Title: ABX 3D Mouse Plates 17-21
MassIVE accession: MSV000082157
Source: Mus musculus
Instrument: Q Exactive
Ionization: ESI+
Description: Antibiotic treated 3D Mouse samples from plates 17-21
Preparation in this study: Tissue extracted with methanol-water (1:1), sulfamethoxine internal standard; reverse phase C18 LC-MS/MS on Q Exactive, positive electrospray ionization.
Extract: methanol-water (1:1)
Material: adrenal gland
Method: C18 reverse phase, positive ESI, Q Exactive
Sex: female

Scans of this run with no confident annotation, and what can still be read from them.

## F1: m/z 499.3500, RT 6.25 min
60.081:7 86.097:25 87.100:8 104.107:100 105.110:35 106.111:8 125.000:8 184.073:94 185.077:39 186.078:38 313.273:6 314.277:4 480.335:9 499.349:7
Low-mass fragments fit 104.107 C5H14NO+, 86.097 C5H12N+, 60.081 C3H10N+. Formula candidates: C23H52N2O7P+ (62% of fragment height).

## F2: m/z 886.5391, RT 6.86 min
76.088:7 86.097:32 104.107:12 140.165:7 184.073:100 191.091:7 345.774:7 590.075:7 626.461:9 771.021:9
Low-mass fragments fit 104.107 C5H14NO+, 86.097 C5H12N+.

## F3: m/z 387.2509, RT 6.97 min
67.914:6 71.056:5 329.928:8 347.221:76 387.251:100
Ion C22H36NaO4+, likely [M+Na]+ of C22H36O4; structure open.
